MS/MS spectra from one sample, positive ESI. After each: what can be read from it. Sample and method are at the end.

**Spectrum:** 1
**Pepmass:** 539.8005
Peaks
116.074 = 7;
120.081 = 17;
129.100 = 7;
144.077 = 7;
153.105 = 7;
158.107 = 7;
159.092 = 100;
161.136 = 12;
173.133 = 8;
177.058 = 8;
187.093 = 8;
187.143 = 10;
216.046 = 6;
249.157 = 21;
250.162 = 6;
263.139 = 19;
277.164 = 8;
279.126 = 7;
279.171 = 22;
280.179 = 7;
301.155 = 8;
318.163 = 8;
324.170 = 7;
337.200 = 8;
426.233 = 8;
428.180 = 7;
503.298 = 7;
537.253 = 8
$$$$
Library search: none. No formula scored well. Fragments with one fitting formula: 159.092 C10H11N2+, 144.077 C5H10N3O2+. Commonly read as 159.092 (tryptophan immonium), though other structures fit. RT 5.0 min.

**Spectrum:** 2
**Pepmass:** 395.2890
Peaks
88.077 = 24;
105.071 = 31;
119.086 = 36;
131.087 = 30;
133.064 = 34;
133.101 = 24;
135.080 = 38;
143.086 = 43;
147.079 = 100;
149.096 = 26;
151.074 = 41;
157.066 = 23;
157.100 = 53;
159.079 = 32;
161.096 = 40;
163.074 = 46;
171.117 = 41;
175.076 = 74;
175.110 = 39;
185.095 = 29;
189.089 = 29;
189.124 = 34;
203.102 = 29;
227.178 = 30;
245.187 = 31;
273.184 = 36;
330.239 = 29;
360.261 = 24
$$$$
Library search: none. No formula scored well. Fragments with one fitting formula: 171.117 C13H15+, 157.100 C12H13+, 149.096 C10H13O+, 143.086 C11H11+, 135.080 C9H11O+, 133.101 C10H13+. RT 5.2 min.

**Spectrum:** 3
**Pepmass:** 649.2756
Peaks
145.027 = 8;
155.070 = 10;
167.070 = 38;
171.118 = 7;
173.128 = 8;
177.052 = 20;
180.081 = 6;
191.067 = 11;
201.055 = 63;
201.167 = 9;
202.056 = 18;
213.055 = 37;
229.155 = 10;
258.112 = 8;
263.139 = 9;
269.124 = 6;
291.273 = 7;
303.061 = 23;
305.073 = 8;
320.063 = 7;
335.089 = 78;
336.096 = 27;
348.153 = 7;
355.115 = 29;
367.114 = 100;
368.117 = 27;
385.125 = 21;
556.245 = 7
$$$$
C35H41N2O10+; most likely C35H40N2O10 as [M+H]+. No structure assigned. Confidence 0.82. RT 4.7 min.
Ranked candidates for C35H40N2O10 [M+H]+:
  COc1cc(C=CC(=O)NCCCCNC(=O)C=Cc2cc(OC)c3c(c2)C(CO)C(c2cc(OC)c(O)c(OC)c2)O3)ccc1O (in silico) (10%)
  none of these (90%)
Fragment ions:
  m/z 155.070 C8H11O3+
  m/z 167.070 C9H11O3+
  m/z 173.128 C8H17N2O2+
  m/z 180.081 C13H10N+
  m/z 191.067 C6H11N2O5+
  m/z 201.055 C12H9O3+
  m/z 213.055 C13H9O3+
  m/z 258.112 C15H16NO3+
  m/z 263.139 C14H19N2O3+
  m/z 303.061 C14H11N2O6+
  m/z 335.089 C20H15O5+
  m/z 336.096 C15H16N2O7+•

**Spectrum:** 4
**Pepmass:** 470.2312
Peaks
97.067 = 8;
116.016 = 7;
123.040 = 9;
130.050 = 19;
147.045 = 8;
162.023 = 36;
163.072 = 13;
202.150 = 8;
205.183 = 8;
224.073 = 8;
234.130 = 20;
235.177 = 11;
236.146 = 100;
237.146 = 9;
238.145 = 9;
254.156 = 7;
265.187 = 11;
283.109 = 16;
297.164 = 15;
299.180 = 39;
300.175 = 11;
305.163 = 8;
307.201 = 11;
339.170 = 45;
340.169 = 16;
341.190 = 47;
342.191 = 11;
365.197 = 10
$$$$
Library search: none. No formula scored well. Mass differences fit C5H7NO3 to 341.190. RT 4.8 min.

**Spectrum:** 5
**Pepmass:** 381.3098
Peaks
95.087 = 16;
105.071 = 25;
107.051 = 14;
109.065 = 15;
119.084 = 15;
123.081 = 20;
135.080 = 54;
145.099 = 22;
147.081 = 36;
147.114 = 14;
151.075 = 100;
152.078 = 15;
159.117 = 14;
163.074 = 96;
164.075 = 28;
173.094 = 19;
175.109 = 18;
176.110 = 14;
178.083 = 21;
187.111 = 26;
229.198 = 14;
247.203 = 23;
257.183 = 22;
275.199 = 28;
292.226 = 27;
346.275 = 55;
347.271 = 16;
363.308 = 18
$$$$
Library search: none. No formula scored well. Fragments with one fitting formula: 159.117 C12H15+, 151.075 C9H11O2+, 135.080 C9H11O+. RT 5.6 min.

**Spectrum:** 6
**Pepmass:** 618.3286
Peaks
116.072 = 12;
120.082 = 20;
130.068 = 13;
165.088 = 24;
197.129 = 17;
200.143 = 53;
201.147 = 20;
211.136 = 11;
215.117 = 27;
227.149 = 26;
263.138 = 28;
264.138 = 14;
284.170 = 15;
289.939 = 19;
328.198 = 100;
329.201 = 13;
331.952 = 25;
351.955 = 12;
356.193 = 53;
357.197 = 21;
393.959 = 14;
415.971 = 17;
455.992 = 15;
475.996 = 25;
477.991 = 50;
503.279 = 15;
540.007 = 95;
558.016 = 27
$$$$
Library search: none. No formula scored well. RT 5.2 min.

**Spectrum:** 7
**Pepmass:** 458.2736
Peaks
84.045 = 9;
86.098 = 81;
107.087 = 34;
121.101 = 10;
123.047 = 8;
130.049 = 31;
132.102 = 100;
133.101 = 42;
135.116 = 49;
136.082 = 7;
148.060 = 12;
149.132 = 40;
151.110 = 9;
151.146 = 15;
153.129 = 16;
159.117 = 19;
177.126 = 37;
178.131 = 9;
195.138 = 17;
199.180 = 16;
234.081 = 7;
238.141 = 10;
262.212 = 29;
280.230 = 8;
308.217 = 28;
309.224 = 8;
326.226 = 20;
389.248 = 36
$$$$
Best ion formula, uncertain: C23H40NO8+. This spectrum alone may not be enough to confirm it. Confidence 0.56. RT 4.7 min.
Fragment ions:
  m/z 121.101 C9H13+
  m/z 133.101 C10H13+
  m/z 135.116 C10H15+
  m/z 149.132 C11H17+
  m/z 151.110 C10H15O+
  m/z 159.117 C12H15+
  m/z 177.126 C12H17O+
  m/z 195.138 C12H19O2+

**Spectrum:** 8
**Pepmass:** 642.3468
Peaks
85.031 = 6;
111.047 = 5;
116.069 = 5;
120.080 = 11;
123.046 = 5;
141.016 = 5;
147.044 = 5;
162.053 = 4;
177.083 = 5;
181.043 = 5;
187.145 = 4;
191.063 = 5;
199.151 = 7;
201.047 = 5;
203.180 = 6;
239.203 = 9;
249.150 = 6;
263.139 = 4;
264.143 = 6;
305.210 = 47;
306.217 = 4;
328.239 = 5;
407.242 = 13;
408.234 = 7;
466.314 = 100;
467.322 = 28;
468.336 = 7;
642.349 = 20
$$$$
Best ion formula, uncertain: C32H52NO12+. Confidence 0.69. RT 5.0 min.
Fragment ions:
  m/z 120.080 C8H10N+
  m/z 147.044 C9H7O2+
  m/z 264.143 C11H22NO6+
  m/z 305.210 C19H29O3+
  m/z 407.242 C23H35O6+
  m/z 466.314 C26H44NO6+ (loss of C6H8O6)
  m/z 467.322 C26H45NO6+•
  m/z 642.349 C32H52NO12+ precursor

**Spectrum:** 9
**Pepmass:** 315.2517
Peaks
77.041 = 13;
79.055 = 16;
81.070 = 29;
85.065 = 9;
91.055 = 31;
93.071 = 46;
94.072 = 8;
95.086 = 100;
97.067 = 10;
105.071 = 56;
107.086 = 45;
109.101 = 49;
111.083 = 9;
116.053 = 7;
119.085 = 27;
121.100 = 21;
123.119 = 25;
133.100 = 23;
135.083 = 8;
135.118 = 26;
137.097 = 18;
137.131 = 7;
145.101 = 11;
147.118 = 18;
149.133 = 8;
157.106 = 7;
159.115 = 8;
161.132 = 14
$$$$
C18H35O4+; most likely C18H34O4 as [M+H]+. No structure assigned. RT 5.8 min.

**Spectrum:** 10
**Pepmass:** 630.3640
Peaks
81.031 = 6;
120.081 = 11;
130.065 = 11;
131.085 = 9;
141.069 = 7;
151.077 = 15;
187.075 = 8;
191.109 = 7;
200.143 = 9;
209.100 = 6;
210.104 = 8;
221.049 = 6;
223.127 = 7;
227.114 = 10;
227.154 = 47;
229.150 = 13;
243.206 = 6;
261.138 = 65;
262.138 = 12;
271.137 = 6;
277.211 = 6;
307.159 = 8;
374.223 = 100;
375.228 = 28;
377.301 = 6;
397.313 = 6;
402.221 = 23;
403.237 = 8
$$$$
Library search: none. No formula scored well. Fragments with one fitting formula: 141.069 C11H9+, 131.085 C10H11+, 130.065 C9H8N+, 120.081 C8H10N+. RT 6.1 min.

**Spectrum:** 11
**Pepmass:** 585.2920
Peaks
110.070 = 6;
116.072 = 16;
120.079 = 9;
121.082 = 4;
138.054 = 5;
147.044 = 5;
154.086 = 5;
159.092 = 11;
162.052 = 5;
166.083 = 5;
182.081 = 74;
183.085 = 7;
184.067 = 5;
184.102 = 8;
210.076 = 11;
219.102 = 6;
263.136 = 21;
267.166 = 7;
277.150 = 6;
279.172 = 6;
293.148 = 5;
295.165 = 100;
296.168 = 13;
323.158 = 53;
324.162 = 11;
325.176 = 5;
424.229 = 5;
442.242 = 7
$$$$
C30H41N4O8+; most likely C30H40N4O8 as [M+H]+. No structure assigned. Confidence 0.73. RT 4.6 min.
Fragment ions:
  m/z 138.054 C7H8NO2+
  m/z 147.044 C9H7O2+
  m/z 154.086 C8H12NO2+
  m/z 159.092 C10H11N2+
  m/z 182.081 C9H12NO3+
  m/z 210.076 C10H12NO4+
  m/z 267.166 C9H23N4O5+
  m/z 277.150 C10H21N4O5+
  m/z 293.148 C15H21N2O4+
  m/z 295.165 C15H23N2O4+
  m/z 442.242 C22H36NO8+ (loss of C8H5N3)

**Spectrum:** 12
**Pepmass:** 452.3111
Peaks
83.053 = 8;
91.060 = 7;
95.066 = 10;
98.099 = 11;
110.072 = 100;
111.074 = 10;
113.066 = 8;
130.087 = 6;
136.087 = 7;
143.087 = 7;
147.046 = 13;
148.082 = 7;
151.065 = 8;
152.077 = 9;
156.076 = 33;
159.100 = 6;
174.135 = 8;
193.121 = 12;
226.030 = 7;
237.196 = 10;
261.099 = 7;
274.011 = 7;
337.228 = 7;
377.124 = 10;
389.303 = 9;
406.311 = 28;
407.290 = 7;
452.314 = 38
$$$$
C24H42N3O5+; most likely C24H41N3O5 as [M+H]+. No structure assigned. Confidence 0.79. RT 4.7 min.
Ranked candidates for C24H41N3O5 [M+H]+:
  O=C(O)CCCCCCCCCCCCCCCCC(=O)NC(Cc1cnc[nH]1)C(=O)O (in silico) (12%)
  none of these (88%)
Fragment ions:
  m/z 110.072 C5H8N3+
  m/z 136.087 C7H10N3+
  m/z 156.076 C6H10N3O2+
  m/z 193.121 C10H15N3O+•
  m/z 237.196 C14H25N2O+
  m/z 407.290 C23H39N2O4+ (loss of CH3NO)
  m/z 452.314 C24H42N3O5+ precursor

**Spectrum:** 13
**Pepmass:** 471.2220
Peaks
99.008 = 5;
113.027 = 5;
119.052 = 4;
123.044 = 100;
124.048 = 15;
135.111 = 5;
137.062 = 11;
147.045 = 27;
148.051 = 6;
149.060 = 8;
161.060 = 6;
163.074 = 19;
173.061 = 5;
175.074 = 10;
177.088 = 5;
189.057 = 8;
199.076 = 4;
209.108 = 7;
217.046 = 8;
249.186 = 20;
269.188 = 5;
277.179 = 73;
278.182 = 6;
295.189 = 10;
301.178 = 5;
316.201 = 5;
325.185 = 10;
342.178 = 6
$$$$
C23H35O10+; most likely C23H34O10 as [M+H]+. No structure assigned. Confidence 0.71. RT 4.9 min.
Fragment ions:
  m/z 99.008 C4H3O3+
  m/z 123.044 C7H7O2+
  m/z 149.060 C9H9O2+
  m/z 163.074 C10H11O2+
  m/z 175.074 C11H11O2+
  m/z 199.076 C13H11O2+
  m/z 269.188 C19H25O+
  m/z 277.179 C17H25O3+ (loss of C6H10O7)
  m/z 295.189 C17H27O4+ (loss of C6H8O6)
  m/z 301.178 C19H25O3+ (loss of C4H10O7)
  m/z 325.185 C14H29O8+ (loss of C9H6O2)

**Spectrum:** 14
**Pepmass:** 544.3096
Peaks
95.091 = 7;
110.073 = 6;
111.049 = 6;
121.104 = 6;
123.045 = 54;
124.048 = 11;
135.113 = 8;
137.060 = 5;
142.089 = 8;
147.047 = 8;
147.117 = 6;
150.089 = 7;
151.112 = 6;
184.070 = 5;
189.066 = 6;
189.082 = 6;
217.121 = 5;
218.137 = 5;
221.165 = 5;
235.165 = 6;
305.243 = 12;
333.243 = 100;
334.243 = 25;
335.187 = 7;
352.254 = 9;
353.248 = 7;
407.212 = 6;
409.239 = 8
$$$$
Best ion formula, uncertain: C27H46NO10+. Another ion of the same compound would help confirm this. Confidence 0.77. RT 5.9 min.
Fragment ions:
  m/z 123.045 C7H7O2+
  m/z 137.060 C8H9O2+
  m/z 147.117 C11H15+
  m/z 218.137 C10H20NO4+
  m/z 333.243 C21H33O3+
  m/z 353.248 C24H33O2+ (loss of C3H13NO8)

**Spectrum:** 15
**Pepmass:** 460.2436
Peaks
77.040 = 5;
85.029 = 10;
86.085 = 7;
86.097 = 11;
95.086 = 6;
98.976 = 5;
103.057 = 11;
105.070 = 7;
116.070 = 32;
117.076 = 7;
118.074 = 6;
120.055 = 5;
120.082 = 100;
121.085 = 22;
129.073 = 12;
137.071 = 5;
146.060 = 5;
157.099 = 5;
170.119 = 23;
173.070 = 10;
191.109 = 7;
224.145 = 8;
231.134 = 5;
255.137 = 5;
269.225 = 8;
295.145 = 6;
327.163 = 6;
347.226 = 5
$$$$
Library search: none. No formula scored well. Fragments with one fitting formula: 137.071 C7H9N2O+, 116.070 C5H10NO2+, 105.070 C8H9+, 95.086 C7H11+, 86.097 C5H12N+. RT 5.2 min.

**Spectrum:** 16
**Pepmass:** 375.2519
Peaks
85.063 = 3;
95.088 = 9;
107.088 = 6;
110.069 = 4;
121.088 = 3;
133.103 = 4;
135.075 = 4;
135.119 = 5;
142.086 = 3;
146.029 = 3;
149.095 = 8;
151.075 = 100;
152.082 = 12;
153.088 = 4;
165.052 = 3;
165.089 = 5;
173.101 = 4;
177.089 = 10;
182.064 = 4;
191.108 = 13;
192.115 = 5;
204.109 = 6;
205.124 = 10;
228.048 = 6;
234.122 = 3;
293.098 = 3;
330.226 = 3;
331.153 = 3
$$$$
Best ion formula, uncertain: C23H35O4+. A better scan would help confirm this. Confidence 0.86. RT 5.7 min.
Fragment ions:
  m/z 149.095 C10H13O+
  m/z 151.075 C9H11O2+
  m/z 152.082 C9H12O2+•

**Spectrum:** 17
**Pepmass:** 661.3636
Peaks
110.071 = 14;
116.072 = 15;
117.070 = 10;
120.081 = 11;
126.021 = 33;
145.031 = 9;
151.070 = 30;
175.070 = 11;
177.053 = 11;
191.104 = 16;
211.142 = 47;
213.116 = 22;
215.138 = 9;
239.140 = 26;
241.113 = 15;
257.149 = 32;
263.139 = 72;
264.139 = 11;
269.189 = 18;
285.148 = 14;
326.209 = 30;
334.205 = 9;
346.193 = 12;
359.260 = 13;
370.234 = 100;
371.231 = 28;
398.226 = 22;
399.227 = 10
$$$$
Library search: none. No formula scored well. Fragments with one fitting formula: 120.081 C8H10N+, 117.070 C9H9+. RT 5.0 min.

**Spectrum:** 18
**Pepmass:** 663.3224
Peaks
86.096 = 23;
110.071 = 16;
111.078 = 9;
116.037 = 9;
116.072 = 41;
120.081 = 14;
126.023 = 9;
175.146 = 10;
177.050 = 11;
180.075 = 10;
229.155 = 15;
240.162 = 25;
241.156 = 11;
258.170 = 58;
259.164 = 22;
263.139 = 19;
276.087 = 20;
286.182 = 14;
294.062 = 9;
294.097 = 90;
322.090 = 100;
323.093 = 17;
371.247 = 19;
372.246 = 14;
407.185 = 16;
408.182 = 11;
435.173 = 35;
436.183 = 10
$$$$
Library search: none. No formula scored well. Fragments with one fitting formula: 120.081 C8H10N+, 86.096 C5H12N+. Commonly read as 86.096 (leucine or isoleucine immonium), though other structures fit. RT 4.6 min.

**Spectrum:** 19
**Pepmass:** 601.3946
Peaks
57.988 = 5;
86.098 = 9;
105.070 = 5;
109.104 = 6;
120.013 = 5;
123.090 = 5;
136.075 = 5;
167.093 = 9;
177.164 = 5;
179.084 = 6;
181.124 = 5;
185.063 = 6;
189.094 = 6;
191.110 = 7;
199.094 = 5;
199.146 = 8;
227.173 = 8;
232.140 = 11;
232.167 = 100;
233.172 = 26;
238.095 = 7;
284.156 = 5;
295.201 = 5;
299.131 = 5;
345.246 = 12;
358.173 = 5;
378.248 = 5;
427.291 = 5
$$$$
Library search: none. No formula scored well. Fragments with one fitting formula: 136.075 C8H10NO+, 105.070 C8H9+. RT 5.5 min.

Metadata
Organism: Mus musculus
Instrument: maXis
Material: caecum
Treatment: gavage of Glycocholic acid
Method: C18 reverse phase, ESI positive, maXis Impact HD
Health: healthy
Extract: methanol-water (7:3)
Background: antibiotic treated (ampicillin, vancomycin, neomycin, metronidazole)
Data set: Antibiotic Mice All Tissue
